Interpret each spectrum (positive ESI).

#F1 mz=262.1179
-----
70.065 (I=9) "C4H8N+"
72.081 (I=9) "C4H10N+"
81.033 (I=15) "C5H5O+"
84.081 (I=20) "C5H10N+"
85.040 (I=9) "C3H5N2O+"
86.096 (I=18) "C5H12N+"
87.044 (I=9) "C4H7O2+"
104.053 (I=10)
120.081 (I=12) "C8H10N+"
129.102 (I=8)
130.066 (I=11) "C9H8N+"
132.081 (I=24) "C9H10N+"
145.076 (I=10) "C9H9N2+"
146.060 (I=13) "C9H8NO+"
151.073 (I=10)
170.060 (I=14) "C11H8NO+"
174.066 (I=9) "C9H8N3O+"
188.071 (I=100) "C11H10NO2+"
189.074 (I=10)
205.097 (I=21) "C11H13N2O2+"
216.113 (I=17) "C12H14N3O+"
262.119 (I=12) "precursor"
-----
Tentatively Glycyl-tryptophan, NCC(=O)NC(Cc1c[nH]c2ccccc12)C(=O)O or a related isomer (C13H15N3O3, [M+H]+). RT = 92 s.
Ranked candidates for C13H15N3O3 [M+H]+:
- Glycyl-tryptophan, NCC(=O)NC(Cc1c[nH]c2ccccc12)C(=O)O 0.57
- not listed 0.43

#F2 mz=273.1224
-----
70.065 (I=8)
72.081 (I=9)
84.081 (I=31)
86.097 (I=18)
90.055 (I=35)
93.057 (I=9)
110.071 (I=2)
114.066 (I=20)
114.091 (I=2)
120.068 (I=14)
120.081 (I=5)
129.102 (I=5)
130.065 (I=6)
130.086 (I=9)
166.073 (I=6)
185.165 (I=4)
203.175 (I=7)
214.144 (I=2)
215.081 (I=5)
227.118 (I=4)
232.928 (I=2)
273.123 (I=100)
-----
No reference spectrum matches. Formula: undetermined. Neutral losses: CH2O2 to 227.118. Low-mass fragments fit 130.065 C9H8N+, 120.081 C8H10N+, 110.071 C5H8N3+, 90.055 C3H8NO2+, 86.097 C5H12N+, 84.081 C5H10N+, 72.081 C4H10N+, 70.065 C4H8N+. Often a marker: 130.065 (indole methylene), 86.097 (leucine or isoleucine immonium), 84.081 (lysine or pipecolate immonium); isomers are possible. RT = 92 s

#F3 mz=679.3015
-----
57.034 (I=4)
59.050 (I=7) "C3H7O+"
69.034 (I=3)
81.034 (I=4) "C5H5O+"
85.028 (I=33) "C4H5O2+"
87.044 (I=6) "C4H7O2+"
97.028 (I=22) "C5H5O2+"
99.044 (I=3)
101.060 (I=24) "C5H9O2+"
109.028 (I=3)
111.044 (I=6) "C6H7O2+"
119.070 (I=5) "C5H11O3+"
127.039 (I=7) "C6H7O3+"
143.070 (I=100) "C7H11O3+"
144.073 (I=3)
161.081 (I=13) "C7H13O4+"
167.070 (I=5) "C9H11O3+"
185.081 (I=15) "C9H13O4+"
203.091 (I=6) "C9H15O5+"
243.122 (I=4) "C12H19O5+"
261.133 (I=3)
447.346 (I=3)
-----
Ion formula probably C27H51O19+. This ion alone may not settle the call. RT = 92 s

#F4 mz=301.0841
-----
70.065 (I=19) "C4H8N+"
72.081 (I=8) "C4H10N+"
84.081 (I=18) "C5H10N+"
86.097 (I=33) "C5H12N+"
89.060 (I=10) "C4H9O2+"
116.071 (I=54) "C5H10NO2+"
117.074 (I=5)
126.055 (I=7) "C6H8NO2+"
129.102 (I=5) "C6H13N2O+"
130.086 (I=6) "C6H12NO2+"
133.086 (I=4)
157.134 (I=19)
158.118 (I=10)
184.043 (I=100) "C8H10NO2S+"
185.128 (I=5) "C9H17N2O2+"
191.104 (I=15)
197.082 (I=5)
205.083 (I=5)
255.080 (I=4) "C11H15N2O3S+"
283.075 (I=4)
283.174 (I=4)
301.084 (I=42) "precursor"
-----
C12H17N2O5S+; most likely C12H16N2O5S as [M+H]+. No structure assigned. RT = 93 s

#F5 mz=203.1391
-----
60.081 (I=3)
62.060 (I=3)
69.070 (I=5) "C5H9+"
70.065 (I=3)
75.056 (I=20) "C2H7N2O+"
84.081 (I=5) "C5H10N+"
85.028 (I=3)
86.096 (I=100) "C5H12N+"
97.028 (I=22) "C5H5O2+"
112.112 (I=4) "C7H14N+"
126.091 (I=3)
129.139 (I=5) "C7H17N2+"
132.102 (I=4)
139.075 (I=4) "C8H11O2+"
139.982 (I=6)
143.118 (I=96) "C7H15N2O+"
144.081 (I=27)
144.121 (I=4)
146.118 (I=45) "C7H16NO2+"
156.102 (I=3)
171.113 (I=4) "C8H15N2O2+"
203.139 (I=5) "precursor"
-----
Tentatively methyl (2S)-2-[(2-aminoacetyl)amino]-4-methylpentanoate, COC(=O)C(CC(C)C)NC(=O)CN or a related isomer (C9H18N2O3, [M+H]+). Likely class: Carboxylic acids and derivatives. RT = 93 s.
Ranked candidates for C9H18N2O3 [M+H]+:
- methyl (2S)-2-[(2-aminoacetyl)amino]-4-methylpentanoate, COC(=O)C(CC(C)C)NC(=O)CN 0.62
- methyl (2S,3S)-2-[(2-aminoacetyl)amino]-3-methylpentanoate, CCC(C)C(NC(=O)CN)C(=O)OC 0.03
- not listed 0.35

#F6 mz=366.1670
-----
70.065 (I=32) "C4H8N+"
72.081 (I=29) "C4H10N+"
84.044 (I=20) "C4H6NO+"
84.081 (I=100) "C5H10N+"
85.028 (I=9) "C4H5O2+"
86.097 (I=49) "C5H12N+"
102.055 (I=51) "C4H8NO2+"
107.049 (I=27) "C7H7O+"
120.081 (I=77) "C8H10N+"
128.071 (I=10) "C6H10NO2+"
129.102 (I=14) "C6H13N2O+"
130.086 (I=31) "C6H12NO2+"
155.081 (I=47) "C7H11N2O2+"
158.118 (I=9) "C8H16NO2+"
166.086 (I=65) "C9H12NO2+"
173.092 (I=86) "C7H13N2O3+"
201.087 (I=45) "C8H13N2O4+"
242.095 (I=31)
260.106 (I=27)
268.127 (I=11)
269.097 (I=9)
348.136 (I=16)
-----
Tentatively Glu-Ala-Phe, CC(NC(=O)C(N)CCC(=O)O)C(=O)NC(Cc1ccccc1)C(=O)O or a related isomer (C17H23N3O6, [M+H]+). RT = 94 s.
Ranked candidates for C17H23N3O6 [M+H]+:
- Glu-Ala-Phe, CC(NC(=O)C(N)CCC(=O)O)C(=O)NC(Cc1ccccc1)C(=O)O 0.42
- not listed 0.58

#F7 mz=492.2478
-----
56.050 (I=3)
70.065 (I=7) "C4H8N+"
84.081 (I=5) "C5H10N+"
86.096 (I=100) "C5H12N+"
104.053 (I=12) "C4H10NS+"
120.065 (I=6) "C4H10NO3+"
131.118 (I=23) "C6H15N2O+"
167.081 (I=4) "C8H11N2O2+"
208.097 (I=5) "C11H14NO3+"
214.101 (I=2)
225.123 (I=13) "C11H17N2O3+"
242.150 (I=39) "C11H20N3O3+"
251.107 (I=6)
279.134 (I=3)
361.153 (I=3)
-----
Ion formula probably C20H38N5O7S+. RT = 94 s

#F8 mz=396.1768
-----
70.065 (I=17) "C4H8N+"
72.081 (I=13) "C4H10N+"
74.060 (I=36) "C3H8NO+"
84.044 (I=23) "C4H6NO+"
84.081 (I=28) "C5H10N+"
86.096 (I=13) "C5H12N+"
101.071 (I=17) "C4H9N2O+"
102.055 (I=14) "C4H8NO2+"
116.071 (I=10) "C5H10NO2+"
120.081 (I=28) "C8H10N+"
129.102 (I=9) "C6H13N2O+"
130.086 (I=5) "C6H12NO2+"
136.076 (I=4) "C8H10NO+"
140.071 (I=41) "C7H10NO2+"
159.077 (I=5) "C6H11N2O3+"
166.087 (I=19) "C9H12NO2+"
168.066 (I=26) "C8H10NO3+"
177.102 (I=5) "C10H13N2O+"
185.092 (I=17) "C8H13N2O3+"
203.103 (I=100) "C8H15N2O4+"
231.097 (I=49) "C9H15N2O5+"
277.118 (I=5) "C14H17N2O4+"
-----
Tentatively Thr-Glu-Phe, CC(O)C(N)C(=O)NC(CCC(=O)O)C(=O)NC(Cc1ccccc1)C(=O)O or a related isomer (C18H25N3O7, [M+H]+). RT = 96 s.
Ranked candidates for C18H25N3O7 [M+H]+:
- Thr-Glu-Phe, CC(O)C(N)C(=O)NC(CCC(=O)O)C(=O)NC(Cc1ccccc1)C(=O)O 0.68
- Glu-Thr-Phe, CC(O)C(NC(=O)C(N)CCC(=O)O)C(=O)NC(Cc1ccccc1)C(=O)O 0.07
- not listed 0.25

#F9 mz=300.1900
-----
67.054 (I=6) "C5H7+"
70.065 (I=28) "C4H8N+"
71.049 (I=6) "C4H7O+"
72.081 (I=11) "C4H10N+"
84.081 (I=17) "C5H10N+"
85.065 (I=6) "C5H9O+"
86.096 (I=40) "C5H12N+"
89.060 (I=17)
114.066 (I=66) "C4H8N3O+"
116.071 (I=80) "C5H10NO2+"
129.102 (I=11) "C6H13N2O+"
133.086 (I=8)
133.101 (I=6) "C10H13+"
157.133 (I=26) "C8H17N2O+"
184.043 (I=43)
185.129 (I=10) "C9H17N2O2+"
191.104 (I=17)
197.082 (I=17) "C10H13O4+"
282.136 (I=7)
282.181 (I=60) "C14H24N3O3+"
283.177 (I=8)
300.190 (I=100) "precursor"
-----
C14H26N3O4+; most likely C14H25N3O4 as [M+H]+. No structure assigned. RT = 96 s

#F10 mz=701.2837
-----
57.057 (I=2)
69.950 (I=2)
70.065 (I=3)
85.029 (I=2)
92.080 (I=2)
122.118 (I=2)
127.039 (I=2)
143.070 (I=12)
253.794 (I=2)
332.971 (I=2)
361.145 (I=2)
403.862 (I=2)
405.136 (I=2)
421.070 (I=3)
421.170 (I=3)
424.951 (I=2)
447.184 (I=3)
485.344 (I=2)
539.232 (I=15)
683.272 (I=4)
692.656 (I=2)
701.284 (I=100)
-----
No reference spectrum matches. Formula: undetermined. Neutral losses: H2O to 683.272, C6H10O5 to 539.232. Low-mass fragments fit 127.039 C6H7O3+, 85.029 C4H5O2+, 70.065 C4H8N+. Often a marker: 70.065 (proline immonium); isomers are possible. RT = 97 s

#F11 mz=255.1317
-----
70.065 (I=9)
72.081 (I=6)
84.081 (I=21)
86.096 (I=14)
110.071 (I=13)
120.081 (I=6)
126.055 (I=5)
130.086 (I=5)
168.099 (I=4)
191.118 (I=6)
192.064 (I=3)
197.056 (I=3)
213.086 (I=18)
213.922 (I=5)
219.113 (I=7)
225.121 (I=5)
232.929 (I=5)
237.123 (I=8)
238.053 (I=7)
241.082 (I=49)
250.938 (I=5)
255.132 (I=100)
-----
Composition C10H20N2NaO4+; not identified further. This ion alone may not settle the call. RT = 97 s

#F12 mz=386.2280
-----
70.065 (I=9) "C4H8N+"
72.081 (I=8) "C4H10N+"
84.081 (I=7) "C5H10N+"
86.096 (I=4) "C5H12N+"
95.060 (I=5) "C5H7N2+"
110.071 (I=31) "C5H8N3+"
112.051 (I=9) "C4H6N3O+"
112.087 (I=4) "C5H10N3+"
116.071 (I=3) "C5H10NO2+"
118.086 (I=3) "C5H12NO2+"
120.081 (I=3) "C8H10N+"
136.075 (I=2) "C8H10NO+"
156.077 (I=15) "C6H10N3O2+"
157.043 (I=4)
217.118 (I=2) "C9H17N2O4+"
229.154 (I=3) "C11H21N2O3+"
230.059 (I=3)
243.134 (I=3) "C11H19N2O4+"
340.224 (I=19) "C17H30N3O4+"
341.222 (I=2)
342.239 (I=2) "C17H32N3O4+"
386.229 (I=100) "precursor"
-----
Ion formula probably C18H32N3O6+. RT = 98 s

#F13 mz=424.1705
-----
70.065 (I=14) "C4H8N+"
72.081 (I=7) "C4H10N+"
84.044 (I=46) "C4H6NO+"
84.081 (I=16) "C5H10N+"
86.097 (I=31) "C5H12N+"
102.055 (I=29) "C4H8NO2+"
116.071 (I=6) "C5H10NO2+"
120.081 (I=75) "C8H10N+"
129.066 (I=8) "C5H9N2O2+"
130.050 (I=6) "C5H8NO3+"
136.076 (I=26) "C8H10NO+"
147.076 (I=6) "C5H11N2O3+"
166.086 (I=100) "C9H12NO2+"
167.081 (I=6) "C8H11N2O2+"
173.092 (I=7) "C7H13N2O3+"
195.076 (I=14) "C9H11N2O3+"
213.087 (I=15) "C9H13N2O4+"
231.095 (I=18)
241.082 (I=19) "C10H13N2O5+"
249.158 (I=10) "C14H21N2O2+"
250.164 (I=6)
259.092 (I=8) "C10H15N2O6+"
-----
Tentatively Glu-Glu-Phe, NC(CCC(=O)O)C(=O)NC(CCC(=O)O)C(=O)NC(Cc1ccccc1)C(=O)O or a related isomer (C19H25N3O8, [M+H]+). RT = 99 s.
Ranked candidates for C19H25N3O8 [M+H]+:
- Glu-Glu-Phe, NC(CCC(=O)O)C(=O)NC(CCC(=O)O)C(=O)NC(Cc1ccccc1)C(=O)O 0.65
- not listed 0.35

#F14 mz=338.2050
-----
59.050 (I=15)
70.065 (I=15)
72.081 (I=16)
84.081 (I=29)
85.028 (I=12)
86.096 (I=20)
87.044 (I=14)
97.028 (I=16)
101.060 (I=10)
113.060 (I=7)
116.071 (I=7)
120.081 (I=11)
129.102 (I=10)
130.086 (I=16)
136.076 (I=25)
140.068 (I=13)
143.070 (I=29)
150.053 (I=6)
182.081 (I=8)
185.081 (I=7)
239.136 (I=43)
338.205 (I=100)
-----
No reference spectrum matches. Formula: undetermined. Low-mass fragments fit 120.081 C8H10N+, 116.071 C5H10NO2+, 87.044 C4H7O2+, 86.096 C5H12N+, 85.028 C4H5O2+, 84.081 C5H10N+, 72.081 C4H10N+, 70.065 C4H8N+, 59.050 C3H7O+. Often a marker: 120.081 (phenylalanine immonium), 86.096 (leucine or isoleucine immonium), 84.081 (lysine or pipecolate immonium); isomers are possible. RT = 100 s

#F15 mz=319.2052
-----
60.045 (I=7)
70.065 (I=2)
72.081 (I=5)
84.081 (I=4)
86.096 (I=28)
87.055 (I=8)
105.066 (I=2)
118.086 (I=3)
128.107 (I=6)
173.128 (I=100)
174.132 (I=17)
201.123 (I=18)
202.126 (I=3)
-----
C14H28N3O5+; most likely C14H27N3O5 as [M+H]+. No structure assigned. The selected precursor is its M+1 isotope peak. RT = 100 s

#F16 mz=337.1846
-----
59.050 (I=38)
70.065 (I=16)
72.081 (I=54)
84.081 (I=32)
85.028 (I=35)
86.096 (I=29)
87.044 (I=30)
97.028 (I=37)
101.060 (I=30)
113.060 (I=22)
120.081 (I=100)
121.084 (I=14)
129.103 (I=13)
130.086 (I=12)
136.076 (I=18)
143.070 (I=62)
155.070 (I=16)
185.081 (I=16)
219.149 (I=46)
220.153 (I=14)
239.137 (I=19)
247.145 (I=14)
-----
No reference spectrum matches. Formula: undetermined. Low-mass fragments fit 136.076 C8H10NO+, 129.103 C6H13N2O+, 120.081 C8H10N+, 87.044 C4H7O2+, 86.096 C5H12N+, 85.028 C4H5O2+, 84.081 C5H10N+, 72.081 C4H10N+, 70.065 C4H8N+, 59.050 C3H7O+. Often a marker: 136.076 (tyrosine immonium), 120.081 (phenylalanine immonium), 86.096 (leucine or isoleucine immonium); isomers are possible. RT = 101 s

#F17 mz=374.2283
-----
70.065 (I=3)
72.081 (I=3)
84.081 (I=34) "C5H10N+"
85.084 (I=3)
86.096 (I=100) "C5H12N+"
87.100 (I=3)
101.107 (I=4)
129.102 (I=38) "C6H13N2O+"
130.050 (I=3)
130.106 (I=5)
148.060 (I=11) "C5H10NO4+"
197.165 (I=3)
199.180 (I=45) "C11H23N2O+"
200.184 (I=2)
227.175 (I=19) "C12H23N2O2+"
242.187 (I=3)
261.144 (I=11) "C11H21N2O5+"
-----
Tentatively Ile-Ile-Glu, CCC(C)C(N)C(=O)NC(C(=O)NC(CCC(=O)O)C(=O)O)C(C)CC or a related isomer (C17H31N3O6, [M+H]+). RT = 102 s.
Ranked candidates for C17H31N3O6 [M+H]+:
- Ile-Ile-Glu, CCC(C)C(N)C(=O)NC(C(=O)NC(CCC(=O)O)C(=O)O)C(C)CC 0.16
- Leu-Leu-Glu, CC(C)CC(N)C(=O)NC(CC(C)C)C(=O)NC(CCC(=O)O)C(=O)O 0.10
- Ile-Leu-Glu, CCC(C)C(N)C(=O)NC(CC(C)C)C(=O)NC(CCC(=O)O)C(=O)O 0.07
- Leu-Ile-Glu, CCC(C)C(NC(=O)C(N)CC(C)C)C(=O)NC(CCC(=O)O)C(=O)O 0.05
- not listed 0.62

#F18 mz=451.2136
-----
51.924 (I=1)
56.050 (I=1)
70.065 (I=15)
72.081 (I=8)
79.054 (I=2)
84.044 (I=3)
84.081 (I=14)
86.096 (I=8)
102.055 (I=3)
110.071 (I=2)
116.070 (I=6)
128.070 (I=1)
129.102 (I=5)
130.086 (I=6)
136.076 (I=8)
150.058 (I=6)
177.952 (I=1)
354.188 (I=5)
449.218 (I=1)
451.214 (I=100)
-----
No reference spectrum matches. Formula: undetermined. Low-mass fragments fit 116.070 C5H10NO2+, 110.071 C5H8N3+, 102.055 C4H8NO2+, 86.096 C5H12N+, 84.081 C5H10N+, 84.044 C4H6NO+, 79.054 C6H7+, 72.081 C4H10N+, 70.065 C4H8N+, 56.050 C3H6N+. Often a marker: 86.096 (leucine or isoleucine immonium), 84.081 (lysine or pipecolate immonium), 84.044 (glutamate or glutamine fragment); isomers are possible. RT = 105 s

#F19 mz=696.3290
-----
57.034 (I=3)
59.050 (I=4) "C3H7O+"
81.034 (I=3)
85.028 (I=24) "C4H5O2+"
87.044 (I=4) "C4H7O2+"
97.028 (I=14) "C5H5O2+"
99.044 (I=3)
101.060 (I=19) "C5H9O2+"
111.044 (I=3)
119.070 (I=3)
127.039 (I=6) "C6H7O3+"
143.070 (I=100) "C7H11O3+"
144.074 (I=4)
145.049 (I=3)
161.081 (I=17) "C7H13O4+"
167.070 (I=6) "C9H11O3+"
185.081 (I=13) "C9H13O4+"
203.091 (I=5) "C9H15O5+"
243.123 (I=5) "C12H19O5+"
261.133 (I=4)
279.143 (I=4) "C12H23O7+"
447.345 (I=2)
-----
Ion formula probably C27H54NO19+. RT = 105 s

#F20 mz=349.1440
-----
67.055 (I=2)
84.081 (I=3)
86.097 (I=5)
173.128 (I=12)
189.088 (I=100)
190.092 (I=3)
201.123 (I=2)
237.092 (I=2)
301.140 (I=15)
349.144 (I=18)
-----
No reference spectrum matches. Formula: undetermined. Neutral losses: CH4S to 301.140. RT = 106 s

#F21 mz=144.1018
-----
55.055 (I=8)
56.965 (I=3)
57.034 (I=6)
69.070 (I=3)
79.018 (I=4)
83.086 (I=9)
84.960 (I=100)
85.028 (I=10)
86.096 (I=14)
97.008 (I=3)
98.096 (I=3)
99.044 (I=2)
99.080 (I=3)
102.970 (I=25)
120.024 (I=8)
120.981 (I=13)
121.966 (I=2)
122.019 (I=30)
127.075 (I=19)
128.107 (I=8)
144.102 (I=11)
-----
Composition C7H14NO2+; not identified further. Much of the strong signal is not assigned to this ion. RT = 107 s

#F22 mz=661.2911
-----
57.034 (I=5) "C3H5O+"
59.050 (I=6) "C3H7O+"
69.034 (I=3)
81.034 (I=4)
85.028 (I=37) "C4H5O2+"
87.044 (I=4) "C4H7O2+"
97.028 (I=28) "C5H5O2+"
99.044 (I=4) "C5H7O2+"
101.060 (I=20) "C5H9O2+"
109.028 (I=3)
111.044 (I=3)
119.070 (I=3)
127.039 (I=15) "C6H7O3+"
143.070 (I=100) "C7H11O3+"
144.073 (I=3)
145.049 (I=5) "C6H9O4+"
161.081 (I=17) "C7H13O4+"
167.070 (I=5) "C9H11O3+"
185.081 (I=14) "C9H13O4+"
203.091 (I=6) "C9H15O5+"
243.123 (I=4)
261.132 (I=3)
-----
Ion formula probably C27H49O18+. RT = 107 s

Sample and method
Sample origin: Homo sapiens
Mass spectrometer: Q Exactive
Preparation in this study: Fecal samples (200 mg in 1 ml) extracted and analysed by C18 reversed-phase UHPLC on a Thermo Q Exactive in positive mode.
Treatment: stored dry (no buffer)
Method: C18 RP UHPLC positive, Q Exactive
Material: stool
Title: Neurogerm Core buffer-stored samples.
